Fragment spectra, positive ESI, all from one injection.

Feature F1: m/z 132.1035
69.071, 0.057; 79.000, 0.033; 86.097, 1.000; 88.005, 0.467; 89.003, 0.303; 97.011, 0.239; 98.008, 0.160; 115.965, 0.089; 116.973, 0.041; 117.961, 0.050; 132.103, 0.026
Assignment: Neutral losses: CH2O2 to 86.097. Low-mass fragments fit 69.071 C5H9+. Formula: undetermined. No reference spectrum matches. Elutes at 7.3 min.

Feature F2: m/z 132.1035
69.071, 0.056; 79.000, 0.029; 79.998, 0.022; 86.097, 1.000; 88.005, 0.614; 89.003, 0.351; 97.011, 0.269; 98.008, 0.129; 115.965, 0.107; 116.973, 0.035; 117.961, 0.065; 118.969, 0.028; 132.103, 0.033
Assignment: Neutral losses: CH2O2 to 86.097. Low-mass fragments fit 69.071 C5H9+. Formula: undetermined. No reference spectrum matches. Elutes at 7.5 min.

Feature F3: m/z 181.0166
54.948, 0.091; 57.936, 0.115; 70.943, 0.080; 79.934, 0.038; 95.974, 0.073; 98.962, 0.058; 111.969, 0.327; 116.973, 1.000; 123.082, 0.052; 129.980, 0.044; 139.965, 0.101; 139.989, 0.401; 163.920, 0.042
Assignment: Likely inorganic or metal-containing ion. (p = 0.80). Elutes at 7.4 min.

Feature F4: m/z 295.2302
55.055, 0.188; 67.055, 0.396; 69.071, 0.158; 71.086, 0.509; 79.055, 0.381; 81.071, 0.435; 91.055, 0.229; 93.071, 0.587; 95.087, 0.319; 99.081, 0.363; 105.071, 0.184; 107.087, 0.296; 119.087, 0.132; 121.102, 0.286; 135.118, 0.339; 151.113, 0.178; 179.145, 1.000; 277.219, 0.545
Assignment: Neutral losses: H2O to 277.219. Low-mass fragments fit 79.055 C6H7+, 71.086 C5H11+, 69.071 C5H9+, 67.055 C5H7+. Formula: undetermined. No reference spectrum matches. Elutes at 7.5 min.

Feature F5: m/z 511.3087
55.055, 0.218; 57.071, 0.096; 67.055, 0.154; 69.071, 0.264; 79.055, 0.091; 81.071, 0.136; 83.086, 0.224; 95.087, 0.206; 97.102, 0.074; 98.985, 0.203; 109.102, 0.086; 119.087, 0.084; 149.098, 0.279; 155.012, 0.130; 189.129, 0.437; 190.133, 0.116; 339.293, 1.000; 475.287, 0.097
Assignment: Low-mass fragments fit 97.102 C7H13+, 83.086 C6H11+, 69.071 C5H9+, 67.055 C5H7+, 57.071 C4H9+. Formula: undetermined. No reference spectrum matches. Elutes at 7.4 min.

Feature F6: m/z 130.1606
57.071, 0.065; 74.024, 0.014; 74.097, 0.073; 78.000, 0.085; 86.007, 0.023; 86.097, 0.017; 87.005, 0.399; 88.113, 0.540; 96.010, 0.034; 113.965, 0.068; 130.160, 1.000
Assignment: Neutral losses: C3H6 to 88.113, C4H8 to 74.097. Formula: undetermined. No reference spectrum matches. Elutes at 7.4 min.

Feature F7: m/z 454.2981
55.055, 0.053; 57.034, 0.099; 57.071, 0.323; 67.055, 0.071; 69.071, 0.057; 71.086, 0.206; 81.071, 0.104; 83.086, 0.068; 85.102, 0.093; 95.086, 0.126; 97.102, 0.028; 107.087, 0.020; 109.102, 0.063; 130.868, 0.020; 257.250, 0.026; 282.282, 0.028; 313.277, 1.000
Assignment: Low-mass fragments fit 71.086 C5H11+, 69.071 C5H9+, 67.055 C5H7+. Formula: undetermined. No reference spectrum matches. Elutes at 7.5 min.

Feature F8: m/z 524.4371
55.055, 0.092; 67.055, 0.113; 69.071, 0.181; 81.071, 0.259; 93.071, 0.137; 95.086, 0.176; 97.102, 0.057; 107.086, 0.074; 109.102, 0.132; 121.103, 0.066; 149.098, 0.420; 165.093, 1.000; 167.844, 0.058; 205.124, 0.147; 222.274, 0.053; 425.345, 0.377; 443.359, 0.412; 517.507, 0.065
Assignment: Low-mass fragments fit 81.071 C6H9+, 69.071 C5H9+, 67.055 C5H7+. Formula: undetermined. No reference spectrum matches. Elutes at 7.5 min.

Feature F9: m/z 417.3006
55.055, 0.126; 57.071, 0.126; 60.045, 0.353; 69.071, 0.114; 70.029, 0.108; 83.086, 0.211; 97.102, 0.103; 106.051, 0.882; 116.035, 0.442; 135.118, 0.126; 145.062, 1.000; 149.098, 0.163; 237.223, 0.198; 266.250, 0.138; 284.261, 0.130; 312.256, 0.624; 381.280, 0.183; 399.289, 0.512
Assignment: Neutral losses: H2O to 399.289, 2 H2O to 381.280. Low-mass fragments fit 97.102 C7H13+, 70.029 C3H4NO+, 69.071 C5H9+. Formula: undetermined. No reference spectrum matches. Elutes at 7.5 min.

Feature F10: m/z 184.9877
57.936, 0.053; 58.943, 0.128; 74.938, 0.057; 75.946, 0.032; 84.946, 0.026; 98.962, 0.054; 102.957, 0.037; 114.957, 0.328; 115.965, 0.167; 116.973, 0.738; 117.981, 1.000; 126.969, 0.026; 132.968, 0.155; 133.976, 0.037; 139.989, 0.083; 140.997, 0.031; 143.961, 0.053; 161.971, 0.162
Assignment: Likely inorganic or metal-containing ion. (p = 0.80). Elutes at 7.3 min.

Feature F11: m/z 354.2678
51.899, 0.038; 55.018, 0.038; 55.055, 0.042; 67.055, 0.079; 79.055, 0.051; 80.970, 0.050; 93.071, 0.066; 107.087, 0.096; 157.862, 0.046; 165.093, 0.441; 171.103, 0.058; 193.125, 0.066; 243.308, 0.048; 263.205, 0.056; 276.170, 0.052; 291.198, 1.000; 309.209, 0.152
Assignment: Neutral losses: C2H7N to 309.209. Low-mass fragments fit 79.055 C6H7+. Formula: undetermined. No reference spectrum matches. Elutes at 7.4 min.

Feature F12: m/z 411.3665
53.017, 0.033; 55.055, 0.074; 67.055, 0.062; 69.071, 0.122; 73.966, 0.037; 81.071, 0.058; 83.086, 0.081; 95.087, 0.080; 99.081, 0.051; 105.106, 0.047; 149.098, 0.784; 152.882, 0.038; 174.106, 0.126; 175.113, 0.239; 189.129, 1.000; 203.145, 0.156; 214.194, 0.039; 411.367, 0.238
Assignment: Low-mass fragments fit 69.071 C5H9+, 67.055 C5H7+. Formula: undetermined. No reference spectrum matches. Elutes at 7.4 min.

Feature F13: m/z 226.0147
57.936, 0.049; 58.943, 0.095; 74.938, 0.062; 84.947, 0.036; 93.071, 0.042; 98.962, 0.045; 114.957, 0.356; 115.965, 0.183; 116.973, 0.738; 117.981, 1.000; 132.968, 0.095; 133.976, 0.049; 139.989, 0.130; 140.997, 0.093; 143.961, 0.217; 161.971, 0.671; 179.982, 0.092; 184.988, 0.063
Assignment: Likely inorganic or metal-containing ion. (p = 0.80). Elutes at 7.4 min.

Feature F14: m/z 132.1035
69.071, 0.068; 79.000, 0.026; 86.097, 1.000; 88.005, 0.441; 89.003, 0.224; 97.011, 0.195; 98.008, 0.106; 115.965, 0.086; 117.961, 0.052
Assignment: Neutral losses: CH2O2 to 86.097. Low-mass fragments fit 69.071 C5H9+. Formula: undetermined. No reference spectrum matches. Elutes at 7.4 min.

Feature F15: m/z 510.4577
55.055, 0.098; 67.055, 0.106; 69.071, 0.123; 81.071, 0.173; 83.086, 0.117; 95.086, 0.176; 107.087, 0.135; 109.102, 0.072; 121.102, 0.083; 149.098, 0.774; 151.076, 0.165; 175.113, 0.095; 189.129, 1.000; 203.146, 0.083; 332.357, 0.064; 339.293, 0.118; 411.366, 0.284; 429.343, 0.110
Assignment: Low-mass fragments fit 69.071 C5H9+. Formula: undetermined. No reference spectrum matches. Elutes at 7.3 min.

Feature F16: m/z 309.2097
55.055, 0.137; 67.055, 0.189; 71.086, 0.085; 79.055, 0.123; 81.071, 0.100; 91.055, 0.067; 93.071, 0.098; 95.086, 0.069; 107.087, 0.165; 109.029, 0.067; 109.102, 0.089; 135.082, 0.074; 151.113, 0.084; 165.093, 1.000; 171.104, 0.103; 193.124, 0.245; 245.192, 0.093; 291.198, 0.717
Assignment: Neutral losses: H2O to 291.198. Low-mass fragments fit 79.055 C6H7+, 71.086 C5H11+. Formula: undetermined. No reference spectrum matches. Elutes at 7.4 min.

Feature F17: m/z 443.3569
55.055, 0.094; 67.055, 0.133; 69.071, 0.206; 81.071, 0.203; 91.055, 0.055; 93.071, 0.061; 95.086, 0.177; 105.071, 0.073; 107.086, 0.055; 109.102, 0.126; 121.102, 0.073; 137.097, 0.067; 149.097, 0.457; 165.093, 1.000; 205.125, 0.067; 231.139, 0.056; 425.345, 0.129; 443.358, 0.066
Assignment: Neutral losses: H2O to 425.345. Low-mass fragments fit 67.055 C5H7+, 55.055 C4H7+. Formula: undetermined. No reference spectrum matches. Elutes at 7.5 min.

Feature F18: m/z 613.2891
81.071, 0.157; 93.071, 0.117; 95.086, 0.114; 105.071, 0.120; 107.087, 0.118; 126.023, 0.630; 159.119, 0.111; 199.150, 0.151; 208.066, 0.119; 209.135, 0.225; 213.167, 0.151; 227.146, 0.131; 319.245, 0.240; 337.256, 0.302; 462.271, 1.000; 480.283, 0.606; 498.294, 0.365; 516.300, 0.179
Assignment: Low-mass fragments fit 81.071 C6H9+. Formula: undetermined. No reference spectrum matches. Elutes at 7.4 min.

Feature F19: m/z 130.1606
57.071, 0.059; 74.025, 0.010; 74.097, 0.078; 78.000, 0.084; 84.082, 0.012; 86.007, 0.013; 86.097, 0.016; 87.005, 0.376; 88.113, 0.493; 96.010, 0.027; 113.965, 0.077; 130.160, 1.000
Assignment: Neutral losses: C3H6 to 88.113, C4H8 to 74.097. Low-mass fragments fit 74.097 C4H12N+. Formula: undetermined. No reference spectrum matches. Elutes at 7.3 min.

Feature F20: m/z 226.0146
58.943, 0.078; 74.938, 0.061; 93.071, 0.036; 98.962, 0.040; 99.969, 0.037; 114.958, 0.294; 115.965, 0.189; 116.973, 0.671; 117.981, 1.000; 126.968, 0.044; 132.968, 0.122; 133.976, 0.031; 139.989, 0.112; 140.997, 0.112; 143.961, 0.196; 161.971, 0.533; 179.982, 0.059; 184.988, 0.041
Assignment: Likely inorganic or metal-containing ion. (p = 0.80). Elutes at 7.3 min.

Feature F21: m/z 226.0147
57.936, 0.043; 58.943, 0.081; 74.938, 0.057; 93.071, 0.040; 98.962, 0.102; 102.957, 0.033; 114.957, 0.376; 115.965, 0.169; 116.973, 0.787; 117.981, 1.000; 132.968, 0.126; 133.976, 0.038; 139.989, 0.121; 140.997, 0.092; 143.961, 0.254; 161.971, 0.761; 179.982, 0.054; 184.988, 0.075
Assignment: Likely inorganic or metal-containing ion. (p = 0.80). Elutes at 7.5 min.

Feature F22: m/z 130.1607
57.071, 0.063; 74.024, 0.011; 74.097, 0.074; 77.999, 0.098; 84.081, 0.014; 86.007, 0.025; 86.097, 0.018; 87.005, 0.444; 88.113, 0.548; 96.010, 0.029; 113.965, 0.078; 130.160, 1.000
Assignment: Neutral losses: C3H6 to 88.113, C4H8 to 74.097. Low-mass fragments fit 74.097 C4H12N+. Formula: undetermined. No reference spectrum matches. Elutes at 7.5 min.

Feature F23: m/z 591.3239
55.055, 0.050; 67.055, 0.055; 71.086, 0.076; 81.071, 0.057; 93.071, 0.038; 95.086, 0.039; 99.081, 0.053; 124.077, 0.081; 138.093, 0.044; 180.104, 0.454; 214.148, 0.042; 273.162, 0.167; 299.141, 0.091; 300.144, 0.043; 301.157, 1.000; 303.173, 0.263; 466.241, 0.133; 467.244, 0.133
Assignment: Low-mass fragments fit 81.071 C6H9+, 71.086 C5H11+. Formula: undetermined. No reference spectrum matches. Elutes at 7.5 min.

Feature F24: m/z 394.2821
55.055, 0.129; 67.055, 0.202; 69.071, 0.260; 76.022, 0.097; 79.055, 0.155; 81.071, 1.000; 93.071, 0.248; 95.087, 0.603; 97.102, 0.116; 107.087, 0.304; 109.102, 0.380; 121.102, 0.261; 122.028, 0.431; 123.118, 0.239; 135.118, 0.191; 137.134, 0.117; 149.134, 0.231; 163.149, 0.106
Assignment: Low-mass fragments fit 69.071 C5H9+, 67.055 C5H7+, 55.055 C4H7+. Formula: undetermined. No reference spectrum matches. Elutes at 7.5 min.

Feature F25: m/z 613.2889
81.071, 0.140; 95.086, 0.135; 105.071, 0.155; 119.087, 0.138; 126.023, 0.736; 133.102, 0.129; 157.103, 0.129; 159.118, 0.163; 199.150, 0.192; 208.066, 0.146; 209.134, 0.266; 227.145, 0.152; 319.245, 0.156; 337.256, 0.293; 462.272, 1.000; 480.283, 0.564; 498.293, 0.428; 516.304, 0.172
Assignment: Formula: undetermined. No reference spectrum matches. Elutes at 7.5 min.

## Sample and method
Sample origin: Mus musculus
Mass spectrometer: Q Exactive
Study: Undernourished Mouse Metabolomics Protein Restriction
